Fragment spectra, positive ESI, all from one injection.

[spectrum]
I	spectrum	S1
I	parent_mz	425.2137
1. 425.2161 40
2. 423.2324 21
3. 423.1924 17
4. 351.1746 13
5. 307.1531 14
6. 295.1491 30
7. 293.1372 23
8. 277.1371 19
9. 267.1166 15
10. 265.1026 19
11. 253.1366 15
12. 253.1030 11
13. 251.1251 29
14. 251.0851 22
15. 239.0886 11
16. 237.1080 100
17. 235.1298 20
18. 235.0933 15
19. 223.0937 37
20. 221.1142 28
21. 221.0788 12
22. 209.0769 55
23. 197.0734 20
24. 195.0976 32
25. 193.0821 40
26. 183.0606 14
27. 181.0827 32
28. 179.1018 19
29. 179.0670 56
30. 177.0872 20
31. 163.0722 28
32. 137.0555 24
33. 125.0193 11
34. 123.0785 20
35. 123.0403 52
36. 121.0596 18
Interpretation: C20H34NaO8+; most likely C20H34O8 as [M+Na]+. No structure assigned. RT = 736 s.
Assigned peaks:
  125.0193: C4H6NaO3+
  137.0555: C6H10NaO2+
  163.0722: C8H12NaO2+
  177.0872: C9H14NaO2+
  179.0670: C8H12NaO3+
  179.1018: C9H16NaO2+
  183.0606: C7H12NaO4+
  195.0976: C9H16NaO3+
  235.0933: C11H16NaO4+
  251.0851: C11H16NaO5+
  253.1366: C12H22NaO4+
  265.1026: C12H18NaO5+
  267.1166: C12H20NaO5+
  277.1371: C14H22NaO4+
  307.1531: C17H23O5+
  425.2161: precursor

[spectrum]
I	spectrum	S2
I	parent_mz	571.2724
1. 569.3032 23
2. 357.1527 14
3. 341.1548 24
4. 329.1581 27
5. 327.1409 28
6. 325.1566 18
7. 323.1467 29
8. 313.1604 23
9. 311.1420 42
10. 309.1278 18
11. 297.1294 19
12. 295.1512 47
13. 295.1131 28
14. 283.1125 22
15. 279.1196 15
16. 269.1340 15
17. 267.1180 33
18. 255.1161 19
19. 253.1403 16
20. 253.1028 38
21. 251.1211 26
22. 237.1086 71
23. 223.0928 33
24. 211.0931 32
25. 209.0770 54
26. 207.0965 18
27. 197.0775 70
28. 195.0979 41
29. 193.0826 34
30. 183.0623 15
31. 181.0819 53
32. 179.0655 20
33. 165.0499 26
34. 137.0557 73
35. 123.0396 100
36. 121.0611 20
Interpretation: Ranked ion formulas (unconfirmed): C26H44NaO12+, score 0.09. RT = 742 s

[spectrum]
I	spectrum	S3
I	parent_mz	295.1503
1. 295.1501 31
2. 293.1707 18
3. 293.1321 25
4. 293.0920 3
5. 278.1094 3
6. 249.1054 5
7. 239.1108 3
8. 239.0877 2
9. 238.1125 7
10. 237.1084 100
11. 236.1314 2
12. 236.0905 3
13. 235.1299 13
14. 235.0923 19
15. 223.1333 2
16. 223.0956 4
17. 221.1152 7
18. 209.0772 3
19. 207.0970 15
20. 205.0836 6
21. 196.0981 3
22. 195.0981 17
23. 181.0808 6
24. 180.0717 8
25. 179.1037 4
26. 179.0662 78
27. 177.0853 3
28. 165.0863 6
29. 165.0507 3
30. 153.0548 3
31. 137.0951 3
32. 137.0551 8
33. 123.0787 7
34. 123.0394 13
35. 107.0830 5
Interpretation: Tentative composition C14H24NaO5+. RT = 742 s.
Assigned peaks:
  123.0787: C8H11O+
  137.0551: C6H10NaO2+
  165.0863: C8H14NaO2+
  179.0662: C8H12NaO3+
  195.0981: C9H16NaO3+
  207.0970: C10H16NaO3+ (C4H8O2 lost)
  235.0923: C11H16NaO4+ (C3H8O lost)
  249.1054: C12H18NaO4+ (C2H6O lost)
  295.1501: precursor
Structure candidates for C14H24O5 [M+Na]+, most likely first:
  0.16 1,2-bis[(4S)-2,2-dimethyl-1,3-dioxolan-4-yl]but-3-en-2-ol, C=CC(O)(CC1COC(C)(C)O1)C1COC(C)(C)O1
  0.84 not listed

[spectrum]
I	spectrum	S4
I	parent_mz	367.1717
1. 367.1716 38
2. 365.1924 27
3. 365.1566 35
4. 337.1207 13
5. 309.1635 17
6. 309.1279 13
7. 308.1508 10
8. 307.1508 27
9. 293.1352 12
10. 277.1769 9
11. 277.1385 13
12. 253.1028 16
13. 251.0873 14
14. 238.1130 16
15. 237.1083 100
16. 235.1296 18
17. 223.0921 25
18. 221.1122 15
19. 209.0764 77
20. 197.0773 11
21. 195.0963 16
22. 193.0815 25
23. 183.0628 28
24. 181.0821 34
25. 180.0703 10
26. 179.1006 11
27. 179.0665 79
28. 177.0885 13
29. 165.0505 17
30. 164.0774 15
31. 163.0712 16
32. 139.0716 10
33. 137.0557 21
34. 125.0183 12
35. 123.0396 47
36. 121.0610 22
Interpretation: Tentative composition C17H28NaO7+. This spectrum alone may not be enough to confirm it. RT = 743 s.
Assigned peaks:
  121.0610: C6H10NaO+
  137.0557: C6H10NaO2+
  139.0716: C6H12NaO2+
  163.0712: C8H12NaO2+
  165.0505: C7H10NaO3+
  179.0665: C8H12NaO3+
  195.0963: C9H16NaO3+
  197.0773: C8H14NaO4+
  221.1122: C11H18NaO3+
  223.0921: C10H16NaO4+
  235.1296: C12H20NaO3+
  251.0873: C11H16NaO5+
  277.1385: C14H22NaO4+ (C3H6O3 lost)
  309.1635: C15H26NaO5+ (C2H2O2 lost)
  337.1207: C15H22NaO7+ (C2H6 lost)
  367.1716: precursor

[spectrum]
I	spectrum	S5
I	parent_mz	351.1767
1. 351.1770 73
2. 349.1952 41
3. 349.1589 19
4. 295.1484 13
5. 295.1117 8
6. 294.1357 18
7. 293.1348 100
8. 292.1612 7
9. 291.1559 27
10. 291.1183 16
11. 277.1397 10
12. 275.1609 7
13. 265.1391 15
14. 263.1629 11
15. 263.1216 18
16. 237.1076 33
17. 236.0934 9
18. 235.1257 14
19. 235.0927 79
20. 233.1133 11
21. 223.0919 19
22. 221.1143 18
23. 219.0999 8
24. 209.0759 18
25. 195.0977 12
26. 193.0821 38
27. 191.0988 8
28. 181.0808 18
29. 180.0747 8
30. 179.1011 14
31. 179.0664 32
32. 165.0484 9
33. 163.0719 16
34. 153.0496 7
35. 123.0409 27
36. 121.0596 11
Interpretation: C17H28NaO6+; most likely C17H28O6 as [M+Na]+. No structure assigned. RT = 743 s.
Assigned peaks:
  153.0496: C6H10NaO3+
  163.0719: C8H12NaO2+
  179.0664: C8H12NaO3+
  179.1011: C9H16NaO2+
  195.0977: C9H16NaO3+
  223.0919: C10H16NaO4+
  235.0927: C11H16NaO4+
  263.1216: C13H20NaO4+ (C4H8O2 lost)
  263.1629: C16H23O3+ (CH5NaO3 lost)
  291.1183: C14H20NaO5+ (C3H8O lost)
  295.1117: C13H20NaO6+ (C4H8 lost)
  295.1484: C14H24NaO5+ (C3H4O lost)
  351.1770: precursor

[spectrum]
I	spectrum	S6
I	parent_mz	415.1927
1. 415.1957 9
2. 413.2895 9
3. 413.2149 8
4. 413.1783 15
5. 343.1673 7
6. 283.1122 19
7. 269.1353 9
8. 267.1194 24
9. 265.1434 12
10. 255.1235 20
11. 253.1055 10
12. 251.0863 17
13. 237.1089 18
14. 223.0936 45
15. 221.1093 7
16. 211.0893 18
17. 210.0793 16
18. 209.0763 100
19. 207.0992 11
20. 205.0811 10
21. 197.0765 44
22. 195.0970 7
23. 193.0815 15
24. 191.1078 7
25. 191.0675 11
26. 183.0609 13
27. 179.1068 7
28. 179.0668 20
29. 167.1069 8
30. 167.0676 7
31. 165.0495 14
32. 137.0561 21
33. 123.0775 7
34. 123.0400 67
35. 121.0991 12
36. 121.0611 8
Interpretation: Tentative composition C18H32NaO9+. This ion alone may not settle the call. RT = 743 s.
Assigned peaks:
  121.0611: C6H10NaO+
  123.0775: C6H12NaO+
  137.0561: C6H10NaO2+
  165.0495: C7H10NaO3+
  167.1069: C10H15O2+
  179.0668: C8H12NaO3+
  179.1068: C11H15O2+
  183.0609: C7H12NaO4+
  195.0970: C9H16NaO3+
  197.0765: C8H14NaO4+
  205.0811: C10H14NaO3+
  251.0863: C11H16NaO5+
  265.1434: C15H21O4+
  267.1194: C12H20NaO5+
  283.1122: C12H20NaO6+
  343.1673: C15H28NaO7+ (C3H4O2 lost)

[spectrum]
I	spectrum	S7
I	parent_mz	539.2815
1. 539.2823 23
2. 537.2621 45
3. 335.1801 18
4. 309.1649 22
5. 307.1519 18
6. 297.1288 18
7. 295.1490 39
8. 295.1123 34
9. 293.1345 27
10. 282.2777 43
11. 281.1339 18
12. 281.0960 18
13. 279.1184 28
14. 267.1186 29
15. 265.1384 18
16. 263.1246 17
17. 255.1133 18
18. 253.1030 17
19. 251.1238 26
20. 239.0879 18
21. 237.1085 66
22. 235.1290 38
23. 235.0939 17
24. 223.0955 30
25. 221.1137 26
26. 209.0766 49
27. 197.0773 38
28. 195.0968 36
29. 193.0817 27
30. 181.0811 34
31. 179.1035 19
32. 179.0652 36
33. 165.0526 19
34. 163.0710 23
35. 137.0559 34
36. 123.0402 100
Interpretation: Ranked ion formulas (unconfirmed): C26H44NaO10+, score 0.10. RT = 745 s

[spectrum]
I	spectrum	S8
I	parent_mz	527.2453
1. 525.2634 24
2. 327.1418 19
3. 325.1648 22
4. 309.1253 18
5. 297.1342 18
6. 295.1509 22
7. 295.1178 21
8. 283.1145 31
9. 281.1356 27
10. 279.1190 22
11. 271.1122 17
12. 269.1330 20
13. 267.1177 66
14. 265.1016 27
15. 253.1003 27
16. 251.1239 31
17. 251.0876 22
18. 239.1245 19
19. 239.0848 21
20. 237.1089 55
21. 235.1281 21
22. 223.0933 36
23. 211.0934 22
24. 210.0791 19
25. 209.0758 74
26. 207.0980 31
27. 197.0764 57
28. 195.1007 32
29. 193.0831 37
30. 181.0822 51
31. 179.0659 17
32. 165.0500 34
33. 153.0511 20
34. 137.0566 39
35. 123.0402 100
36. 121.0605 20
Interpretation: Ranked ion formulas (unconfirmed): C24H40NaO11+, score 0.12. RT = 745 s

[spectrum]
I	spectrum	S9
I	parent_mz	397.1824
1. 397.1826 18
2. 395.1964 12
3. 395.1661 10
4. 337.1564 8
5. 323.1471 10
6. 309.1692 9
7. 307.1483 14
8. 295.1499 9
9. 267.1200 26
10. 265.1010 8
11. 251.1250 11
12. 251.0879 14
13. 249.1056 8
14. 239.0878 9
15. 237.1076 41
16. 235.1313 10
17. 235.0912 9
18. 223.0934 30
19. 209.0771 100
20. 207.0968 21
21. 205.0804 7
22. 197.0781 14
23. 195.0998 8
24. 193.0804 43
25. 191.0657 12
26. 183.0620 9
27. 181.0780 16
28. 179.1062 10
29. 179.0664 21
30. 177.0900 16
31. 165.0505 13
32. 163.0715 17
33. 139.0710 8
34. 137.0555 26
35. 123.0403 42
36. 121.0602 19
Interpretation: C18H30NaO8+; most likely C18H30O8 as [M+Na]+. No structure assigned. RT = 746 s.
Assigned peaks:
  121.0602: C6H10NaO+
  137.0555: C6H10NaO2+
  139.0710: C6H12NaO2+
  163.0715: C8H12NaO2+
  165.0505: C7H10NaO3+
  177.0900: C11H13O2+
  179.0664: C8H12NaO3+
  179.1062: C11H15O2+
  183.0620: C7H12NaO4+
  191.0657: C9H12NaO3+
  195.0998: C11H15O3+
  205.0804: C10H14NaO3+
  207.0968: C10H16NaO3+
  235.0912: C11H16NaO4+
  235.1313: C14H19O3+
  249.1056: C12H18NaO4+
  251.0879: C11H16NaO5+
  265.1010: C12H18NaO5+
  307.1483: C15H24NaO5+ (C3H6O3 lost)
  309.1692: C17H25O5+ (CH5NaO3 lost)
  337.1564: C16H26NaO6+ (C2H4O2 lost)
  397.1826: precursor

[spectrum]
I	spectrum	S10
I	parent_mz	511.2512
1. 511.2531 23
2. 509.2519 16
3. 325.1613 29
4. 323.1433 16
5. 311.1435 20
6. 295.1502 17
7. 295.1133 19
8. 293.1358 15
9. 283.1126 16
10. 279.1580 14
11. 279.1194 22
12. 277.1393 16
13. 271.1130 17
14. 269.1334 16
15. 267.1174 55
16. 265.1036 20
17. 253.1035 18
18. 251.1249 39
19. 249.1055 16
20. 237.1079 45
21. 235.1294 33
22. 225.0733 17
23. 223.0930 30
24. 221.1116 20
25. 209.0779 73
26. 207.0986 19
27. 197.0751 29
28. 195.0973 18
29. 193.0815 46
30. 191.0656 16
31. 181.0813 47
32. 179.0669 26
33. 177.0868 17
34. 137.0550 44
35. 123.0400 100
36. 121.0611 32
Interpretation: Ranked ion formulas (unconfirmed): C24H40NaO10+, score 0.11. RT = 746 s

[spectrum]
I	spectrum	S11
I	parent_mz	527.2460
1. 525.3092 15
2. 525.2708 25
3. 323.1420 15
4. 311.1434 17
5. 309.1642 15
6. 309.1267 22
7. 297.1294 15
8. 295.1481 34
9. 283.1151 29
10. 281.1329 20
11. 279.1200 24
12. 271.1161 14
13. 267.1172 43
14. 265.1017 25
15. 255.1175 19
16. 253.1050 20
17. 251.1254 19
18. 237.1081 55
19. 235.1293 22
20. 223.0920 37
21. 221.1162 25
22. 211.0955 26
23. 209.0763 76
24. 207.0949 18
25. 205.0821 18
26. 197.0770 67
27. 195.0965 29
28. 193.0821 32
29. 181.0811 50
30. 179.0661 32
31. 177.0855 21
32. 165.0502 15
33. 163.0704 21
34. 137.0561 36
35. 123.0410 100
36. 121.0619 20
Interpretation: Ranked ion formulas (unconfirmed): C24H40NaO11+, score 0.10. RT = 749 s

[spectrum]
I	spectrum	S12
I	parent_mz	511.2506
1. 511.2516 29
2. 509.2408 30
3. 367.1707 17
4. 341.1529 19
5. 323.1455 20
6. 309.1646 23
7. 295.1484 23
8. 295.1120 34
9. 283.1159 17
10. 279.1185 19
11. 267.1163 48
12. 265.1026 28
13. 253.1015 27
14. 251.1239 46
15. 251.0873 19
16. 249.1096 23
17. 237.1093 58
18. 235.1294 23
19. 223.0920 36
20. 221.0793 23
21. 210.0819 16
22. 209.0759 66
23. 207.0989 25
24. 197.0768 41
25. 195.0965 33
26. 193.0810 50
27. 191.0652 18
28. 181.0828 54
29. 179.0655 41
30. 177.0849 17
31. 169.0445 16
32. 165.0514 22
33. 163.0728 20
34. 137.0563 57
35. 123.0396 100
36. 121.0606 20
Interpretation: Tentative composition C22H35N6O8+. This spectrum alone may not be enough to confirm it. RT = 749 s.
Assigned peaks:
  121.0606: C3H9N2O3+
  177.0849: C6H13N2O4+
  283.1159: C14H19O6+
  341.1529: C13H21N6O5+
  511.2516: precursor
Structure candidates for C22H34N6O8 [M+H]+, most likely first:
  0.39 CC(NC(=O)C1CCCN1C(=O)CNC(=O)C1CC(O)CN1C(=O)C1CCCN1C(=O)CN)C(=O)O
  0.61 not listed

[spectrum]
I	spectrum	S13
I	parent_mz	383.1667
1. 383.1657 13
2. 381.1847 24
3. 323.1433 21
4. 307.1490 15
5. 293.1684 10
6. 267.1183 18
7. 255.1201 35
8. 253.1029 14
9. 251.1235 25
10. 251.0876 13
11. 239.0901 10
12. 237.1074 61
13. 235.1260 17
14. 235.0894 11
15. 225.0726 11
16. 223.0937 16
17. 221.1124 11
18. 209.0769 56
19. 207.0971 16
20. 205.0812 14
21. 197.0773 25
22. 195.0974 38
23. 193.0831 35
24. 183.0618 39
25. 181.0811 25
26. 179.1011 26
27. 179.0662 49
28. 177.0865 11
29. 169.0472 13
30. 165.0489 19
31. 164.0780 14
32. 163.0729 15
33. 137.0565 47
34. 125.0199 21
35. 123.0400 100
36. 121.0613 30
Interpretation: C17H28NaO8+; most likely C17H28O8 as [M+Na]+. No structure assigned. RT = 750 s.
Assigned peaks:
  121.0613: C6H10NaO+
  125.0199: C4H6NaO3+
  137.0565: C6H10NaO2+
  177.0865: C9H14NaO2+
  179.0662: C8H12NaO3+
  183.0618: C7H12NaO4+
  195.0974: C9H16NaO3+
  197.0773: C8H14NaO4+
  205.0812: C10H14NaO3+
  207.0971: C10H16NaO3+
  221.1124: C11H18NaO3+
  239.0901: C12H15O5+
  251.0876: C11H16NaO5+
  251.1235: C12H20NaO4+
  293.1684: C15H26NaO4+ (C2H2O4 lost)
  323.1433: C15H24NaO6+ (C2H4O2 lost)
  383.1657: precursor

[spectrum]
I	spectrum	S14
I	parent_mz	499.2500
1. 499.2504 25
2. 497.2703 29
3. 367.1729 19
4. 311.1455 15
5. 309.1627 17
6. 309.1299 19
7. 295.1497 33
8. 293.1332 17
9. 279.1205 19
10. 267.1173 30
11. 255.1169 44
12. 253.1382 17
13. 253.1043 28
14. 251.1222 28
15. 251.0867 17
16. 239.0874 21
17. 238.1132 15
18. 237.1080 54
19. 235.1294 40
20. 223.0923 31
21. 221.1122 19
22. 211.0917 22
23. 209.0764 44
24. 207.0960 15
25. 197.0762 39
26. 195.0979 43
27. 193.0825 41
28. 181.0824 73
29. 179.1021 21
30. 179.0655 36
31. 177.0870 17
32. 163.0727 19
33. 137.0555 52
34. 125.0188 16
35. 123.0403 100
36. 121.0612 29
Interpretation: Ranked ion formulas (unconfirmed): C23H40NaO10+, score 0.12. RT = 751 s

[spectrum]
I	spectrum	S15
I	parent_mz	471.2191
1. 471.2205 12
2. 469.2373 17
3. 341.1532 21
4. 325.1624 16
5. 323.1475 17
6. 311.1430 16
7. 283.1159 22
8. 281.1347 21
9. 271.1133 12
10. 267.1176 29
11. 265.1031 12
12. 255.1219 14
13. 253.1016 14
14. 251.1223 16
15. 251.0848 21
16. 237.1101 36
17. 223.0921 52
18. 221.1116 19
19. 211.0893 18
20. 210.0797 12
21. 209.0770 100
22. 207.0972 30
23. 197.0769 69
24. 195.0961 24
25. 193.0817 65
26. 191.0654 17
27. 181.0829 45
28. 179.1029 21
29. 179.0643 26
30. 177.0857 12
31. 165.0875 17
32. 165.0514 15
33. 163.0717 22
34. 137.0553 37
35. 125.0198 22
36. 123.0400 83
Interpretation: Tentative composition C21H36NaO10+. This ion alone may not settle the call. RT = 751 s.
Assigned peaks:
  125.0198: C4H6NaO3+
  137.0553: C6H10NaO2+
  163.0717: C8H12NaO2+
  165.0514: C7H10NaO3+
  165.0875: C8H14NaO2+
  177.0857: C9H14NaO2+
  179.1029: C9H16NaO2+
  191.0654: C9H12NaO3+
  195.0961: C9H16NaO3+
  197.0769: C8H14NaO4+
  207.0972: C10H16NaO3+
  221.1116: C11H18NaO3+
  223.0921: C10H16NaO4+
  251.1223: C12H20NaO4+
  255.1219: C13H19O5+
  265.1031: C12H18NaO5+
  267.1176: C12H20NaO5+
  283.1159: C14H19O6+
  311.1430: C14H24NaO6+
  341.1532: C15H26NaO7+
  471.2205: precursor

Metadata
Source given for the study: food metagenome
MS platform: maXis
Material: food and beverage
Method: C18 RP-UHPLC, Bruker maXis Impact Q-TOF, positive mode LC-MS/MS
Extract: ethanol
Project: Global Foodomics dataset 3500
